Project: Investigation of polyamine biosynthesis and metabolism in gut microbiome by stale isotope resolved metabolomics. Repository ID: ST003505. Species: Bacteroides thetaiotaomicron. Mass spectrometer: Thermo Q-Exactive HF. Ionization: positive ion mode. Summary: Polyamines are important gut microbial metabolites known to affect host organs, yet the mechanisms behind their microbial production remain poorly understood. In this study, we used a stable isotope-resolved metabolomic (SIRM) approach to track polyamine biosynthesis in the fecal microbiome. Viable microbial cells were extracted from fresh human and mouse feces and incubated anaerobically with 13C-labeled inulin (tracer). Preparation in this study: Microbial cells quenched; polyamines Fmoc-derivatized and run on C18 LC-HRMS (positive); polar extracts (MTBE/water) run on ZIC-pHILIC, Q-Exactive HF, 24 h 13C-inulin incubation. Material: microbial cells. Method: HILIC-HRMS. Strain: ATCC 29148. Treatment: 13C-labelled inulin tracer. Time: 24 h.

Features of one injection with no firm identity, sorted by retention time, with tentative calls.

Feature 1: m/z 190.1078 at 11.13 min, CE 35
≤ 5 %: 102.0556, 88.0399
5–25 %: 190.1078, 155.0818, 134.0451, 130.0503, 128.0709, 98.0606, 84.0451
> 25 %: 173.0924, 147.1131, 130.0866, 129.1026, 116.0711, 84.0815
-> Best ion formula, uncertain: C8H16NO4+. Confidence 0.76. The spectrum may be mixed.
Fragment ions: 190.1078 = C8H16NO4+ (precursor) | 134.0451 = C4H8NO4+ (C4H8 lost) | 130.0866 = C6H12NO2+ (C2H4O2 lost) | 130.0503 = C5H8NO3+ (C3H8O lost) | 128.0709 = C6H10NO2+ (C2H6O2 lost) | 116.0711 = C5H10NO2+ (C3H6O2 lost) | 102.0556 = C4H8NO2+ (C4H8O2 lost) | 98.0606 = C5H8NO+ (C3H8O3 lost) | 84.0815 = C5H10N+ | 84.0451 = C4H6NO+

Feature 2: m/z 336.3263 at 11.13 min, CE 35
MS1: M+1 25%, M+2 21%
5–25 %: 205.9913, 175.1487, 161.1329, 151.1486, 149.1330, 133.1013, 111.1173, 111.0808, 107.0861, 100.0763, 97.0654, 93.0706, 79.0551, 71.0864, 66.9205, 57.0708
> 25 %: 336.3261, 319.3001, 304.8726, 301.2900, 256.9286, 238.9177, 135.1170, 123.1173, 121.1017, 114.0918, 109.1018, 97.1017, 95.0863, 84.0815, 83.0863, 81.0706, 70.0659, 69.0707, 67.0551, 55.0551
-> Tentatively the lipid FA 22:2 amide (C22H41NO, [M+H]+). Confidence 0.89.
Fragment ions: 336.3261 = C22H42NO+ (precursor) | 319.3001 = C22H39O+ (NH3 lost) | 301.2900 = C22H37+ (H2O + NH3 lost) | 175.1487 = C13H19+ | 161.1329 = C12H17+ | 151.1486 = C11H19+ | 149.1330 = C11H17+ | 135.1170 = C10H15+ | 133.1013 = C10H13+ | 123.1173 = C9H15+ | 121.1017 = C9H13+ | 114.0918 = C6H12NO+ | 111.1173 = C8H15+ | 111.0808 = C7H11O+ | 109.1018 = C8H13+ | 107.0861 = C8H11+ | 100.0763 = C5H10NO+ | 97.1017 = C7H13+ | 97.0654 = C6H9O+ | 95.0863 = C7H11+ | 93.0706 = C7H9+ | 84.0815 = C5H10N+ | 83.0863 = C6H11+ | 81.0706 = C6H9+ | 79.0551 = C6H7+ | 71.0864 = C5H11+ | 70.0659 = C4H8N+ | 69.0707 = C5H9+ | 67.0551 = C5H7+ | 57.0708 = C4H9+ | 55.0551 = C4H7+

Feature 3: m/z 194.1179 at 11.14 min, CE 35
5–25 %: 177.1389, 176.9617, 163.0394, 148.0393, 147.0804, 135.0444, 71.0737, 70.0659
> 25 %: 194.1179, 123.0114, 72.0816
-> Best ion formula, uncertain: C11H16NO2+. This spectrum alone may not be enough to confirm it. Confidence 0.84. The spectrum may be mixed.
Fragment ions: 194.1179 = C11H16NO2+ (precursor) | 147.0804 = C10H11O+ (CH5NO lost) | 135.0444 = C8H7O2+ (C3H9N lost) | 72.0816 = C4H10N+ | 70.0659 = C4H8N+

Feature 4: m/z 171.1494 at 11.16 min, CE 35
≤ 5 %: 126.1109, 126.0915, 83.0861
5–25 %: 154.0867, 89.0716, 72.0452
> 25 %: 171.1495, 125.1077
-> Likely formula C9H18N2O ([M+H]+, ion C9H19N2O+). Confidence 0.81. The spectrum may be mixed.
Fragment ions: 171.1495 = C9H19N2O+ (precursor) | 125.1077 = C7H13N2+ (C2H6O lost) | 89.0716 = C3H9N2O+ (C6H10 lost) | 72.0452 = C3H6NO+ (C6H13N lost)

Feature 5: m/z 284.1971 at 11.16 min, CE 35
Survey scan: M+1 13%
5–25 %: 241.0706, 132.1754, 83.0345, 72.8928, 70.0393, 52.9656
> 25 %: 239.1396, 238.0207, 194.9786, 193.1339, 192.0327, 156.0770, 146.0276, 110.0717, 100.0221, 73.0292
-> Neutral losses: C2H7N to 239.1396, C3H9NO2 to 193.1339. Fragments with one fitting formula: 156.0770 C6H10N3O2+, 110.0717 C5H8N3+, 73.0292 C3H5O2+.

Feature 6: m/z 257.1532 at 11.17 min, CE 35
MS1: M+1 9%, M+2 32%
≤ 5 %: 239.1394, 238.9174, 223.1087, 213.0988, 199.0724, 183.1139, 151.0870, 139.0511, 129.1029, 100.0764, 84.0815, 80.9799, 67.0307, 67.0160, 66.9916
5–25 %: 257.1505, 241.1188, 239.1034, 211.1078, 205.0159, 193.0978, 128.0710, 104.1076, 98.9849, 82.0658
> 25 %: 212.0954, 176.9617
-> Neutral losses: C2H7N to 212.0954. Fragments with one fitting formula: 104.1076 C5H14NO+, 82.0658 C5H8N+.

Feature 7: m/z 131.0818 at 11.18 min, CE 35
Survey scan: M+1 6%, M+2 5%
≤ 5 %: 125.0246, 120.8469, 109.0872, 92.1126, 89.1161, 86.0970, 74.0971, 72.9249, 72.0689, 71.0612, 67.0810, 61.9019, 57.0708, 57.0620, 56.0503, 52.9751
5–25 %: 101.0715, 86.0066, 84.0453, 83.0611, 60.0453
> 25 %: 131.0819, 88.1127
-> Best ion formula, uncertain: C5H11N2O2+.

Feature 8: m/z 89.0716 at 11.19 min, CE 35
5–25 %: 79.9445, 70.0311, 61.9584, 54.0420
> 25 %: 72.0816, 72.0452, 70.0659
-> Likely formula C3H8N2O ([M+H]+, ion C3H9N2O+). The spectrum may be mixed.

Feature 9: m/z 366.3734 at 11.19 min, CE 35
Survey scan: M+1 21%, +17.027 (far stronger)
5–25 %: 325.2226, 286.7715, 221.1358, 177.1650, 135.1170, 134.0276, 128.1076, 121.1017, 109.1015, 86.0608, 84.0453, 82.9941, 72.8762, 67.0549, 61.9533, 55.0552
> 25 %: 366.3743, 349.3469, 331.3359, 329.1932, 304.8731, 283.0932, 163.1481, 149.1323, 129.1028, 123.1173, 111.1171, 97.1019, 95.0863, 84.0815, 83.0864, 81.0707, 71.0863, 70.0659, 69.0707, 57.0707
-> Best ion formula, uncertain: C24H48NO+. Confidence 0.77.
Fragment ions: 366.3743 = C24H48NO+ (precursor) | 349.3469 = C24H45O+ (NH3 lost) | 177.1650 = C13H21+ | 163.1481 = C12H19+ | 149.1323 = C11H17+ | 135.1170 = C10H15+ | 128.1076 = C7H14NO+ | 123.1173 = C9H15+ | 121.1017 = C9H13+ | 111.1171 = C8H15+ | 109.1015 = C8H13+ | 97.1019 = C7H13+ | 95.0863 = C7H11+ | 86.0608 = C4H8NO+ | 84.0815 = C5H10N+ | 84.0453 = C4H6NO+ | 83.0864 = C6H11+ | 81.0707 = C6H9+ | 71.0863 = C5H11+ | 70.0659 = C4H8N+ | 69.0707 = C5H9+ | 67.0549 = C5H7+ | 57.0707 = C4H9+ | 55.0552 = C4H7+

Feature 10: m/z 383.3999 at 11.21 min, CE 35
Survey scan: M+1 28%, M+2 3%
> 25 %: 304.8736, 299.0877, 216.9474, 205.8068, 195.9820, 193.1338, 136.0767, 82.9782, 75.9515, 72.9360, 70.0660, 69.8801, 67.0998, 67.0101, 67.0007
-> Best ion formula, uncertain: C24H51N2O+. This ion alone may not settle the call. Some main peaks are unassigned, so the spectrum may be mixed.

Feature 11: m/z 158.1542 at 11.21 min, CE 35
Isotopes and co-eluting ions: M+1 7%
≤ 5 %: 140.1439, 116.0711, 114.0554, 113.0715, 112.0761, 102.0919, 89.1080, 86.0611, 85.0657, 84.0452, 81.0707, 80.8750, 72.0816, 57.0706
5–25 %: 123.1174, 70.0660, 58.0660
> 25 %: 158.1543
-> Likely 2,2,6,6-Tetramethyl-4-piperidinol, CC1(C)CC(O)CC(C)(C)N1 (C9H19NO, [M+H]+). Confidence 0.72.
Fragment ions: 158.1543 = C9H20NO+ (precursor) | 140.1439 = C9H18N+ (H2O lost) | 123.1174 = C9H15+ (H2O + NH3 lost) | 102.0919 = C5H12NO+ (C4H8 lost) | 86.0611 = C4H8NO+ (C5H12 lost) | 85.0657 = C5H9O+ (C4H11N lost) | 81.0707 = C6H9+ (C3H11NO lost) | 72.0816 = C4H10N+ (C5H10O lost) | 70.0660 = C4H8N+ (C5H12O lost) | 58.0660 = C3H8N+ | 57.0706 = C4H9+
Structure candidates for C9H19NO [M+H]+, most likely first: 2,2,6,6-Tetramethyl-4-piperidinol, CC1(C)CC(O)CC(C)(C)N1 (72%) | other (28%)

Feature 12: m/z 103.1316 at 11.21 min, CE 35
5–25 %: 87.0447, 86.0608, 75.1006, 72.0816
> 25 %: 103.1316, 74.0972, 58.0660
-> Tentatively Triethylamine, CCN(CC)CC (C6H15N, [M+H]+). Likely class: Organonitrogen compounds. The selected precursor is its M+1 isotope peak. Confidence 0.63.

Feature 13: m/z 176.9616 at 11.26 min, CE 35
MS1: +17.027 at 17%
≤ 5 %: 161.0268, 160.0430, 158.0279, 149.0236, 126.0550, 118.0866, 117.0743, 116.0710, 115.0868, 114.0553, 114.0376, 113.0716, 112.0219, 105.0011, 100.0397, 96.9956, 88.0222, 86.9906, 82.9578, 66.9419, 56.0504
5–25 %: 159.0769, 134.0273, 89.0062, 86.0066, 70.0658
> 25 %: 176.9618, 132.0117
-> Unassigned.

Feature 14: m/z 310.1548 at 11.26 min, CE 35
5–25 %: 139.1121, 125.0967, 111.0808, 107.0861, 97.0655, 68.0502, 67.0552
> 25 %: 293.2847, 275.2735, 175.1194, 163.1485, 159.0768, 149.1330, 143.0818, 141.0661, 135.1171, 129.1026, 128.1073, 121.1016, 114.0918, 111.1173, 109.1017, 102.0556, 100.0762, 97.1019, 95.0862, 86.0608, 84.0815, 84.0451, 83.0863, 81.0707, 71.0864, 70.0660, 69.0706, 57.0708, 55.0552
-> Tentative formulas, best first: C18H20N3O2+, score 0.43. Fragments with one fitting formula: 163.1485 C12H19+, 159.0768 C6H11N2O3+, 149.1330 C11H17+, 143.0818 C6H11N2O2+, 141.0661 C6H9N2O2+, 139.1121 C9H15O+, 135.1171 C10H15+, 129.1026 C6H13N2O+, 128.1073 C7H14NO+, 125.0967 C8H13O+, 121.1016 C9H13+, 114.0918 C6H12NO+, 111.1173 C8H15+, 111.0808 C7H11O+, 109.1017 C8H13+, 107.0861 C8H11+, 102.0556 C4H8NO2+, 100.0762 C5H10NO+, 97.1019 C7H13+, 97.0655 C6H9O+, 95.0862 C7H11+, 86.0608 C4H8NO+, 84.0815 C5H10N+, 84.0451 C4H6NO+, 83.0863 C6H11+, 81.0707 C6H9+, 70.0660 C4H8N+, 69.0706 C5H9+, 68.0502 C4H6N+. The spectrum may be mixed.

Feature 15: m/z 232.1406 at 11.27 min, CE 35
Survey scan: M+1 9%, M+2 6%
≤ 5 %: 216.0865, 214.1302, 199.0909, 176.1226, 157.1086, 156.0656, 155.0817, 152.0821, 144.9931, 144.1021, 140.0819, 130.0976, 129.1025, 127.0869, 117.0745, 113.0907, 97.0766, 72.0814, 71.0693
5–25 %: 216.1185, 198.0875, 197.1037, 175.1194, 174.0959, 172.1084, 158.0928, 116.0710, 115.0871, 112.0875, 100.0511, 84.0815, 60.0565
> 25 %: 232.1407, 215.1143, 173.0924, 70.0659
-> [M+H]+ of C8H17N5O3; a weak lead is Gly-Arg, N=C(N)NCCCC(NC(=O)CN)C(=O)O or something close to it. Confidence 0.63.
Fragment ions: 232.1407 = C8H18N5O3+ (precursor) | 215.1143 = C8H15N4O3+ (NH3 lost) | 214.1302 = C8H16N5O2+ (H2O lost) | 197.1037 = C8H13N4O2+ (H2O + NH3 lost) | 175.1194 = C6H15N4O2+ (C2H3NO lost) | 173.0924 = C7H13N2O3+ (CH5N3 lost) | 172.1084 = C7H14N3O2+ (CH4N2O lost) | 158.0928 = C6H12N3O2+ (C2H6N2O lost) | 157.1086 = C6H13N4O+ (C2H5NO2 lost) | 155.0817 = C7H11N2O2+ (CH7N3O lost) | 152.0821 = C7H10N3O+ (CH8N2O2 lost) | 140.0819 = C6H10N3O+ (C2H8N2O2 lost) | 130.0976 = C5H12N3O+ | 129.1025 = C6H13N2O+ | 127.0869 = C6H11N2O+ | 116.0710 = C5H10NO2+ | 115.0871 = C5H11N2O+ | 112.0875 = C5H10N3+ | 100.0511 = C3H6N3O+ | 97.0766 = C5H9N2+ | 84.0815 = C5H10N+ | 72.0814 = C4H10N+ | 70.0659 = C4H8N+
Structure candidates for C8H17N5O3 [M+H]+, most likely first: Gly-Arg, N=C(N)NCCCC(NC(=O)CN)C(=O)O (63%) | Arginylglycine, N=C(N)NCCCC(N)C(=O)NCC(=O)O (3%) | other (34%)

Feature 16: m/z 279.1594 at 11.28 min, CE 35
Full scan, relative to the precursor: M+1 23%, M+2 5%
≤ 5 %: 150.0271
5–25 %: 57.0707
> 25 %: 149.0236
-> Likely formula C16H22O4 ([M+H]+, ion C16H23O4+). Confidence 0.99.
Fragment ions: 149.0236 = C8H5O3+ | 57.0707 = C4H9+
Structure candidates for C16H22O4 [M+H]+, most likely first: Dibutyl phthalate, CCCCOC(=O)c1ccccc1C(=O)OCCCC (30%) | Diisobutyl phthalate, CC(C)COC(=O)c1ccccc1C(=O)OCC(C)C (11%) | other (59%)
